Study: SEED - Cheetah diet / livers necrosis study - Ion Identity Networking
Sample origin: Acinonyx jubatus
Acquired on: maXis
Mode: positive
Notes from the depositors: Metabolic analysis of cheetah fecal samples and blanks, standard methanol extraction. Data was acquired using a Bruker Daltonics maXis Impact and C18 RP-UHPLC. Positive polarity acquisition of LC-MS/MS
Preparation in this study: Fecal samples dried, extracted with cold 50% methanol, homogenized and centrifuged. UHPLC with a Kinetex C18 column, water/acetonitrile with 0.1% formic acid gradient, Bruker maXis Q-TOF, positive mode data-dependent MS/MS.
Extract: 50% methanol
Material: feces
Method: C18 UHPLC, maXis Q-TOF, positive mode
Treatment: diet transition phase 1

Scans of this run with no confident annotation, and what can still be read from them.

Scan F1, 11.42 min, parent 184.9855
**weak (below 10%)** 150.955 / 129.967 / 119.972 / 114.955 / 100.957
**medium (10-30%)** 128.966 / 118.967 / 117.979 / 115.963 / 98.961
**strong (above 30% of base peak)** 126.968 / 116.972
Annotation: Likely inorganic or metal-containing ion. Estimated probability 0.80.

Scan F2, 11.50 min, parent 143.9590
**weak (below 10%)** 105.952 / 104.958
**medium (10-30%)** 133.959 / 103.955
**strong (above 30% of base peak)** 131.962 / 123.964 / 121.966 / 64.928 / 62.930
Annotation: Likely inorganic or metal-containing ion. Estimated probability 0.80.

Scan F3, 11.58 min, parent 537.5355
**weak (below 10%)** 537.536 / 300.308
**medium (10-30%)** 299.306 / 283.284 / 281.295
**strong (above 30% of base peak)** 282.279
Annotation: Tentatively N-[2-(hexadecanoylamino)ethyl]hexadecanamide, CCCCCCCCCCCCCCCC(=O)NCCNC(=O)CCCCCCCCCCCCCCC or a related isomer (C34H68N2O2, [M+H]+). Likely class: Fatty Acyls. Estimated probability 0.68.
Peaks:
- 537.536 C34H69N2O2+ precursor
- 299.306 C18H39N2O+
- 282.279 C18H36NO+
- 281.295 C18H37N2+
Possible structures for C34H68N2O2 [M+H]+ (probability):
- N-[2-(hexadecanoylamino)ethyl]hexadecanamide, CCCCCCCCCCCCCCCC(=O)NCCNC(=O)CCCCCCCCCCCCCCC, p=68%
- not listed, p=32%

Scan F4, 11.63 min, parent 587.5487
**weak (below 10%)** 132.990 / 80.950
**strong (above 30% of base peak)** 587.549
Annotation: Likely inorganic or metal-containing ion. A better scan would help confirm this. Estimated probability 0.78.

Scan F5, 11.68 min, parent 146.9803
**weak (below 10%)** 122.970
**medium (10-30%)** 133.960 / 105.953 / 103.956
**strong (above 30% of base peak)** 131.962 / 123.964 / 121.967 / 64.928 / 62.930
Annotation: Likely inorganic or metal-containing ion. Estimated probability 0.80.

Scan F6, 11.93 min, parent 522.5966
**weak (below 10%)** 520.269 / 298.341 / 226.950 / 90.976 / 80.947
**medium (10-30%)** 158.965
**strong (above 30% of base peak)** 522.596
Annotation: Likely inorganic or metal-containing ion. Estimated probability 0.80.

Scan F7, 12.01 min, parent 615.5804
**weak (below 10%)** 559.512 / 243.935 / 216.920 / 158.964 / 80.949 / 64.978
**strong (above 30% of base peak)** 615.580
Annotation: Likely inorganic or metal-containing ion. A better scan would help confirm this. Estimated probability 0.78.

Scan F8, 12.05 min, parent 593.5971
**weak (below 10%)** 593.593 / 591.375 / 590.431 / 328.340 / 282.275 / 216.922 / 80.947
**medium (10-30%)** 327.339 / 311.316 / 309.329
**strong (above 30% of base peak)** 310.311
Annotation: Ion formula probably C38H77N2O2+. This spectrum alone may not be enough to confirm it. Estimated probability 0.56.
Peaks:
- 593.593 C38H77N2O2+ precursor
- 310.311 C20H40NO+
Possible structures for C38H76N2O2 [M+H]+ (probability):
- CCCCCCCCCCCCCCCCCC(=O)NCCNC(=O)CCCCCCCCCCCCCCCCC, p=35%
- not listed, p=65%

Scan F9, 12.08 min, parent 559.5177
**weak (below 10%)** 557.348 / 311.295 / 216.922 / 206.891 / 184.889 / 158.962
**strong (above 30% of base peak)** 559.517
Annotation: Likely inorganic or metal-containing ion. Estimated probability 0.80.

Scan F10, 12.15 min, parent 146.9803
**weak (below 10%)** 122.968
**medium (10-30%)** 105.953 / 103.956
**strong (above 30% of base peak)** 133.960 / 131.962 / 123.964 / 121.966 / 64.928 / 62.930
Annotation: Likely inorganic or metal-containing ion. Estimated probability 0.80.

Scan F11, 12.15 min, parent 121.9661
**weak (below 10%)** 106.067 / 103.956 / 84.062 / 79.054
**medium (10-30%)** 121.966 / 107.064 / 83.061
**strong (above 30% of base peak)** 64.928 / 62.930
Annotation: Likely inorganic or metal-containing ion. Estimated probability 0.80.

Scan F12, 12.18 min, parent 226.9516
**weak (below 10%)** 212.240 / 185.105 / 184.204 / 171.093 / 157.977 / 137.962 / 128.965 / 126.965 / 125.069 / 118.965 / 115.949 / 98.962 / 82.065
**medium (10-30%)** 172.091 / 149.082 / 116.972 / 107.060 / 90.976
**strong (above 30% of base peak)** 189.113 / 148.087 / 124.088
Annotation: Likely inorganic or metal-containing ion. A better scan would help confirm this. Estimated probability 0.78.

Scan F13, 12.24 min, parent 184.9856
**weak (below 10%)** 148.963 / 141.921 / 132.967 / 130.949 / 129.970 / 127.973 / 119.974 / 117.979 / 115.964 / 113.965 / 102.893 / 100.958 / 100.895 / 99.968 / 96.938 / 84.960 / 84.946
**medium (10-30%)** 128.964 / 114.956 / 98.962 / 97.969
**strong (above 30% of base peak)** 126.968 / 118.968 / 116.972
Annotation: Likely inorganic or metal-containing ion. Estimated probability 0.80.

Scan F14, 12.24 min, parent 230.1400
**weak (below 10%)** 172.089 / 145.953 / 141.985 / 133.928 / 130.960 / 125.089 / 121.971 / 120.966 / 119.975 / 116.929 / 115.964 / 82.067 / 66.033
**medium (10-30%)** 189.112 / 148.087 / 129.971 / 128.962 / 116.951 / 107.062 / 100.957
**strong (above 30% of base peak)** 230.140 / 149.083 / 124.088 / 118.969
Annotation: Ion formula probably C12H16N5+. A better scan would help confirm this.

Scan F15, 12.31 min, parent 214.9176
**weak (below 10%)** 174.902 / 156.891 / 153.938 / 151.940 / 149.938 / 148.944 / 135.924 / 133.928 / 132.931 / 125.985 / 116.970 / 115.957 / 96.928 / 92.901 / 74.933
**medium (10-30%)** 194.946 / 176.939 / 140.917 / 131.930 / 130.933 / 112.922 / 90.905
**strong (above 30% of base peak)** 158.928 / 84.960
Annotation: Likely inorganic or metal-containing ion. Estimated probability 0.80.

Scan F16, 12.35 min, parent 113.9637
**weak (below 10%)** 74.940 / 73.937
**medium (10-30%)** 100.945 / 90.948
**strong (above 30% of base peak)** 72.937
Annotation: Likely inorganic or metal-containing ion. Estimated probability 0.80.

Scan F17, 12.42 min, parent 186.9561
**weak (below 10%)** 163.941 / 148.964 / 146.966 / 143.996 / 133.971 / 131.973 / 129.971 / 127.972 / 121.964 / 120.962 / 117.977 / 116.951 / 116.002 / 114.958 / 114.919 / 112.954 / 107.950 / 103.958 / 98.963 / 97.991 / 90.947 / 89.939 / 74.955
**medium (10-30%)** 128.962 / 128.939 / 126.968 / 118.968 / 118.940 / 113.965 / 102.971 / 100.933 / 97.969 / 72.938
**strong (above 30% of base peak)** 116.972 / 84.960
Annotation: Likely inorganic or metal-containing ion. Estimated probability 0.80.

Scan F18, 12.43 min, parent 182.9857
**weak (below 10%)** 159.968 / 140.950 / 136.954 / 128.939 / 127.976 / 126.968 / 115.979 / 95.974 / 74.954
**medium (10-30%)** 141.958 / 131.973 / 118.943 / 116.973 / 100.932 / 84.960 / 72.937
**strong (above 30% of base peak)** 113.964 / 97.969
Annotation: Likely inorganic or metal-containing ion. Estimated probability 0.80.
